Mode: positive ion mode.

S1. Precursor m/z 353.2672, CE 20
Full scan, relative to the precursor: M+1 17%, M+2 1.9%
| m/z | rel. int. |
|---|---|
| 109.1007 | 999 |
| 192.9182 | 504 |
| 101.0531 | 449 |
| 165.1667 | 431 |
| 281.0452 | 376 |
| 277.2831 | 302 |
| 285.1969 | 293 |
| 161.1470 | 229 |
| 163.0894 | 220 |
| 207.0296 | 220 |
The ion is C19H38NaO4+. This ion alone may not settle the call. Some main peaks are unassigned, so the spectrum may be mixed. Observed at 2.6 min.

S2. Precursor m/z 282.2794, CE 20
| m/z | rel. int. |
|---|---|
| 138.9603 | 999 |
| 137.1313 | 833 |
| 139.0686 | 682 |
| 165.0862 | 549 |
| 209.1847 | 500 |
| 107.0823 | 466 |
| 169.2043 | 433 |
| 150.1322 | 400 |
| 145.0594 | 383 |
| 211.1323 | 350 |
Tentative composition C18H36NO+. This scan alone may not settle the call. Some main peaks are unassigned, so the spectrum may be mixed. Observed at 2.6 min.

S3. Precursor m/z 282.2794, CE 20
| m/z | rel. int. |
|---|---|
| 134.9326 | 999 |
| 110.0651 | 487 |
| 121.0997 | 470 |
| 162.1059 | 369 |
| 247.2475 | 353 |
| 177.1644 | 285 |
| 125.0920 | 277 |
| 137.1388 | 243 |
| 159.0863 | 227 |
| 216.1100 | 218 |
Tentative composition C18H36NO+. This scan alone may not settle the call. Some main peaks are unassigned, so the spectrum may be mixed. Observed at 2.6 min.

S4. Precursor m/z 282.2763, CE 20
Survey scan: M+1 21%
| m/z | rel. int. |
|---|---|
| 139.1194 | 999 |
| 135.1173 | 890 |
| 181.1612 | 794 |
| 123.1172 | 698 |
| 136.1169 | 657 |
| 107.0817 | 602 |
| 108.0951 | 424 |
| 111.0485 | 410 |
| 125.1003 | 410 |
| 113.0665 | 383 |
Tentative composition C18H36NO+. This scan alone may not settle the call. Some main peaks are unassigned, so the spectrum may be mixed. Observed at 2.6 min.

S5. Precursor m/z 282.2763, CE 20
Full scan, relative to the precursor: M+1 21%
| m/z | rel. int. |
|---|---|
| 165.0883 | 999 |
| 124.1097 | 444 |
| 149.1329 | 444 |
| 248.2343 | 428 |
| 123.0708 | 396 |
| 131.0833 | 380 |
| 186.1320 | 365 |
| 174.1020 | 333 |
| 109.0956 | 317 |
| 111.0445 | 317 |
Tentative composition C18H36NO+. This scan alone may not settle the call. Some main peaks are unassigned, so the spectrum may be mixed. Observed at 2.6 min.

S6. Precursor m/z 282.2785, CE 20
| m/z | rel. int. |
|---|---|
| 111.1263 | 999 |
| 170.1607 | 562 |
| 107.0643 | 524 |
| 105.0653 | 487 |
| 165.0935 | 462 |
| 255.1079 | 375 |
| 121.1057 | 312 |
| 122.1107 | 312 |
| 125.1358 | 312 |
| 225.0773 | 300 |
Tentative composition C18H36NO+. This scan alone may not settle the call. Some main peaks are unassigned, so the spectrum may be mixed. Observed at 2.6 min.

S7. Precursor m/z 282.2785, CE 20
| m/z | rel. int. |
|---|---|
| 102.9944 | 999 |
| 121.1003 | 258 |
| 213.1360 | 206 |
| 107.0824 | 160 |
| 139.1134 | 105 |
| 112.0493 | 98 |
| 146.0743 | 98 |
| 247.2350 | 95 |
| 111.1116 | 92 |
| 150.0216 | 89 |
Tentative composition C18H36NO+. This scan alone may not settle the call. Some main peaks are unassigned, so the spectrum may be mixed. Observed at 2.6 min.

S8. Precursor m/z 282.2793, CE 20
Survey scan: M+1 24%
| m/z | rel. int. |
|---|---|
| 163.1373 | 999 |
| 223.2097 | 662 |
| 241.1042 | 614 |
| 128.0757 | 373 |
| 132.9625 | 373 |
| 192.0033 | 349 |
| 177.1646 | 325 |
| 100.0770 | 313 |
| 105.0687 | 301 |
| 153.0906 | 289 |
Tentative composition C18H36NO+. This scan alone may not settle the call. Some main peaks are unassigned, so the spectrum may be mixed. Observed at 2.6 min.

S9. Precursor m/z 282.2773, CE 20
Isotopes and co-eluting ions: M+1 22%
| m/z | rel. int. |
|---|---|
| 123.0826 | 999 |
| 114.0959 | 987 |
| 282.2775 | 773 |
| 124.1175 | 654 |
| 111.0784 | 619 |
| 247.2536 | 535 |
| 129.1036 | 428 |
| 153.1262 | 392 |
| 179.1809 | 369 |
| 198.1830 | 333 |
Tentative composition C18H36NO+. This scan alone may not settle the call. Some main peaks are unassigned, so the spectrum may be mixed. Observed at 2.7 min.

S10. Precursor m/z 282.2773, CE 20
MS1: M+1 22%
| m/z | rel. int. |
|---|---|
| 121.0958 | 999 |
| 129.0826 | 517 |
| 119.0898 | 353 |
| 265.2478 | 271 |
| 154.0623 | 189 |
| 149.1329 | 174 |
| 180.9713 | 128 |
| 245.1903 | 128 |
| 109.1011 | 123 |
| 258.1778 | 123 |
Tentative composition C18H36NO+. This scan alone may not settle the call. Some main peaks are unassigned, so the spectrum may be mixed. Observed at 2.7 min.

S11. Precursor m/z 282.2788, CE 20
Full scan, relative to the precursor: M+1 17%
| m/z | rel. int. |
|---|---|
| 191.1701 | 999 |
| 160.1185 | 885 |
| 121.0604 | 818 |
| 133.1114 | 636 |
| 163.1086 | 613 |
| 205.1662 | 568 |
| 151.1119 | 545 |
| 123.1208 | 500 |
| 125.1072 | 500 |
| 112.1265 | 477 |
Tentative composition C18H36NO+. This scan alone may not settle the call. Some main peaks are unassigned, so the spectrum may be mixed. Observed at 2.7 min.

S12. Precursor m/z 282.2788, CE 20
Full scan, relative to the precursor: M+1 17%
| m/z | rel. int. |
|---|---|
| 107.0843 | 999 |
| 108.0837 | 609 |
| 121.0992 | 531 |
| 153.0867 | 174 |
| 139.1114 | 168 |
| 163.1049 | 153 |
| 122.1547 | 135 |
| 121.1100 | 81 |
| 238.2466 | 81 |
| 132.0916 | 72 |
Tentative composition C18H36NO+. This scan alone may not settle the call. Some main peaks are unassigned, so the spectrum may be mixed. Observed at 2.7 min.

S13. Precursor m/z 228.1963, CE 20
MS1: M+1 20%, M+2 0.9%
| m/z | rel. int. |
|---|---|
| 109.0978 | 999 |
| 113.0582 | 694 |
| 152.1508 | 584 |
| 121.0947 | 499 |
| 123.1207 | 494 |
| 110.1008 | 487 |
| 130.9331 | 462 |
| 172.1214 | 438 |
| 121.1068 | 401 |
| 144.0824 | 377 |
The ion is C13H26NO2+. This scan alone may not settle the call. Some main peaks are unassigned, so the spectrum may be mixed. Observed at 2.8 min.

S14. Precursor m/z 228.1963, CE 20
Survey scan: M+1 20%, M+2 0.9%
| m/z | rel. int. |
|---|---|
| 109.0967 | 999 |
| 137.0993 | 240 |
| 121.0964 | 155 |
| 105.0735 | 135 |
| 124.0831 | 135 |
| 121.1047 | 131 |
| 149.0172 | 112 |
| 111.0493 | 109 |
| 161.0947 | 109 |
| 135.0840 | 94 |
Tentative composition C13H26NO2+. This scan alone may not settle the call. Some main peaks are unassigned, so the spectrum may be mixed. Observed at 2.8 min.

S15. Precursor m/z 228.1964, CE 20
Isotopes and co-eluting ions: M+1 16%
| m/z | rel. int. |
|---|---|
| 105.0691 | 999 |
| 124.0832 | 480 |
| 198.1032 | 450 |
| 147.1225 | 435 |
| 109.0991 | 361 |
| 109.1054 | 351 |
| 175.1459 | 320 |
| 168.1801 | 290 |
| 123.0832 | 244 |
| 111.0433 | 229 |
Tentative composition C13H26NO2+. This scan alone may not settle the call. Some main peaks are unassigned, so the spectrum may be mixed. Observed at 2.8 min.

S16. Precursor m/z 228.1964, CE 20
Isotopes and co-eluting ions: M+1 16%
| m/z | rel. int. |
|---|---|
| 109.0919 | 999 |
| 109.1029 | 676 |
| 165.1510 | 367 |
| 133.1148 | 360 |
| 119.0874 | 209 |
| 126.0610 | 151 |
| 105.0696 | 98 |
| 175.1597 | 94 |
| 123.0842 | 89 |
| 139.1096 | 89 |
The ion is C13H26NO2+. This scan alone may not settle the call. Some main peaks are unassigned, so the spectrum may be mixed. Observed at 2.8 min.

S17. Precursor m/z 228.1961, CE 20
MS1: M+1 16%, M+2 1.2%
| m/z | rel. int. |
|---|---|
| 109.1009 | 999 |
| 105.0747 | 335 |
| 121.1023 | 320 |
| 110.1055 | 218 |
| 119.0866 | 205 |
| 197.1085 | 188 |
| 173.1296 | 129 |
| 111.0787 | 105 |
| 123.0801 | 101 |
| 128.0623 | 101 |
Tentative composition C13H26NO2+. Observed at 2.8 min.
Peak assignments: 109.1009 = C8H13+; 119.0866 = C9H11+; 121.1023 = C9H13+; 123.0801 = C8H11O+

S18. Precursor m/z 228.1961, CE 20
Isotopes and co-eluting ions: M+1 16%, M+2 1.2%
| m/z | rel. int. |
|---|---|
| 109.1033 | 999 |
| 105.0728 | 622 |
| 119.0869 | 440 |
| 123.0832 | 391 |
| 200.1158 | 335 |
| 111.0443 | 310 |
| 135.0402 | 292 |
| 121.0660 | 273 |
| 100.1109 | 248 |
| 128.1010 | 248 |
The ion is C13H26NO2+. This scan alone may not settle the call. Some main peaks are unassigned, so the spectrum may be mixed. Observed at 2.8 min.

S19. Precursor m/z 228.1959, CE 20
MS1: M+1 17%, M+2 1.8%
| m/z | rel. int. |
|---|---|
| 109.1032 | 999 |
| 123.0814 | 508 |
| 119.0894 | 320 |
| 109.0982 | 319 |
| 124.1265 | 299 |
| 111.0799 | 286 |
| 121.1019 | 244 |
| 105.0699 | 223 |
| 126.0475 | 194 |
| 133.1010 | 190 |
The ion is C13H26NO2+. This scan alone may not settle the call. Some main peaks are unassigned, so the spectrum may be mixed. Observed at 2.8 min.

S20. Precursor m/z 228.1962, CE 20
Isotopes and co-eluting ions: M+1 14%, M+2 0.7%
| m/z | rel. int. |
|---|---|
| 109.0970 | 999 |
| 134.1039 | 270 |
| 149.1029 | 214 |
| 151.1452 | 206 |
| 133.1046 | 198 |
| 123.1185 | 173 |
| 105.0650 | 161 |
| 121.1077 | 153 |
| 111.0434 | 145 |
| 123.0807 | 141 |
The ion is C13H26NO2+. This scan alone may not settle the call. Some main peaks are unassigned, so the spectrum may be mixed. Observed at 2.8 min.

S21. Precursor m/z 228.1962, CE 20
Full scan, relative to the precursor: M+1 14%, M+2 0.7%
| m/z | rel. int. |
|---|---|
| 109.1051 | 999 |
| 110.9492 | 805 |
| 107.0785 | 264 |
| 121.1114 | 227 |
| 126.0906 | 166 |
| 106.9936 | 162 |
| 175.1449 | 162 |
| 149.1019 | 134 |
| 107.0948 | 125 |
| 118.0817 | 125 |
The ion is C13H26NO2+. This scan alone may not settle the call. Some main peaks are unassigned, so the spectrum may be mixed. Observed at 2.8 min.

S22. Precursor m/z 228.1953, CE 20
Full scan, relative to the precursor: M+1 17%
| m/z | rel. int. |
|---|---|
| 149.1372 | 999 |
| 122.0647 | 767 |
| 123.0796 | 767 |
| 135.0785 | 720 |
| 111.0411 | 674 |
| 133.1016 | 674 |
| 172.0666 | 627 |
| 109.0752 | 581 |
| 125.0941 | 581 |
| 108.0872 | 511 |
Tentative composition C13H26NO2+. Some main peaks are unassigned, so the spectrum may be mixed. Observed at 2.8 min.

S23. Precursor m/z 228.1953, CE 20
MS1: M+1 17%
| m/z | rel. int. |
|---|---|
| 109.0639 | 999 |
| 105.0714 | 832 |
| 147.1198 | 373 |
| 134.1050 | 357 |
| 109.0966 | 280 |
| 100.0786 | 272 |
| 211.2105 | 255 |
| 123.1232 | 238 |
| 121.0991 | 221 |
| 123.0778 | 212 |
Tentative composition C13H26NO2+. Some main peaks are unassigned, so the spectrum may be mixed. Observed at 2.8 min.

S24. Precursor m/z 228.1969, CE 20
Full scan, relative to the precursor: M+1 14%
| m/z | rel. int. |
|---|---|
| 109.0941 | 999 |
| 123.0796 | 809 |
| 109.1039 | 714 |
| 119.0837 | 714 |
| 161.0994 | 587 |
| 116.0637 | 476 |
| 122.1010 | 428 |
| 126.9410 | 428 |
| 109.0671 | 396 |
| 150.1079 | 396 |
Tentative composition C13H26NO2+. This scan alone may not settle the call. Some main peaks are unassigned, so the spectrum may be mixed. Observed at 2.8 min.

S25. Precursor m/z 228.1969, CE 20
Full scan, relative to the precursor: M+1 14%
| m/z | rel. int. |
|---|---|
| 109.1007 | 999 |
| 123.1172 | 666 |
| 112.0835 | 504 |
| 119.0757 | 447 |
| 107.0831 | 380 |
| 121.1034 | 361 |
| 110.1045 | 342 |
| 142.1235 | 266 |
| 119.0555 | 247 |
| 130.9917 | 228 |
The ion is C13H26NO2+. This scan alone may not settle the call. Some main peaks are unassigned, so the spectrum may be mixed. Observed at 2.8 min.

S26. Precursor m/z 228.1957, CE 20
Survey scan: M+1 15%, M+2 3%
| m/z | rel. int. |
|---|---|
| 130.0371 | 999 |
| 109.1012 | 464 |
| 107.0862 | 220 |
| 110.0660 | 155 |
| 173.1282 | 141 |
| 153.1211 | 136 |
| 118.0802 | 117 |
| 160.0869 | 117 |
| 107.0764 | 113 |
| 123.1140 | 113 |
Tentative composition C13H26NO2+. This scan alone may not settle the call. Some main peaks are unassigned, so the spectrum may be mixed. Observed at 2.9 min.

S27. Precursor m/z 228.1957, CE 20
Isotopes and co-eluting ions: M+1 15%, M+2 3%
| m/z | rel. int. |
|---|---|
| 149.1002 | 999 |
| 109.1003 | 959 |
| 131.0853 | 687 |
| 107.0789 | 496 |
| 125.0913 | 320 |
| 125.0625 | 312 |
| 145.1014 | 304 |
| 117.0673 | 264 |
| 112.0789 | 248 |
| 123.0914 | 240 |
Tentative composition C13H26NO2+. Some main peaks are unassigned, so the spectrum may be mixed. Observed at 2.9 min.

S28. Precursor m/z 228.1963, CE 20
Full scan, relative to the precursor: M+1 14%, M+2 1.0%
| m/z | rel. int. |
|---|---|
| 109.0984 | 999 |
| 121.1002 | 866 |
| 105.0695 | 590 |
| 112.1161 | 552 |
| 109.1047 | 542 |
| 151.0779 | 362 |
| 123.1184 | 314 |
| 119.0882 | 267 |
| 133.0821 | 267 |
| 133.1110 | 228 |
Tentative composition C13H26NO2+. This scan alone may not settle the call. Some main peaks are unassigned, so the spectrum may be mixed. Observed at 2.9 min.

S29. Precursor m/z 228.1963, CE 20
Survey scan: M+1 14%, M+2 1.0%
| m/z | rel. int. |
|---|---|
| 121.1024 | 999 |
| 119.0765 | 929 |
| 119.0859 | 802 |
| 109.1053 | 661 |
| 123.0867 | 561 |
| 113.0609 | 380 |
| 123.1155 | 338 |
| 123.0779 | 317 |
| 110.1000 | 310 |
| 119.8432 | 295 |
Tentative composition C13H26NO2+. Some main peaks are unassigned, so the spectrum may be mixed. Observed at 2.9 min.

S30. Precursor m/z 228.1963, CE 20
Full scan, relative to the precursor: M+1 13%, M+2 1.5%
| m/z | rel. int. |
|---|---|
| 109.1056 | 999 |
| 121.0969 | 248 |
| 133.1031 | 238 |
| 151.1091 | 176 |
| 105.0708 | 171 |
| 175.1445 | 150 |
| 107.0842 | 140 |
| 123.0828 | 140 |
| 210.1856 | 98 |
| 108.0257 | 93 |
Tentative composition C13H26NO2+. This scan alone may not settle the call. Some main peaks are unassigned, so the spectrum may be mixed. Observed at 2.9 min.

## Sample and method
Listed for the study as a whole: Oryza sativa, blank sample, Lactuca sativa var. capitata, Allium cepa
Mass spectrometer: Waters Xevo G2 Q-Tof
This injection: bio material: MAFF:JP205306; biomaterial provider: NARO Genebank; organism: Oryza sativa
Data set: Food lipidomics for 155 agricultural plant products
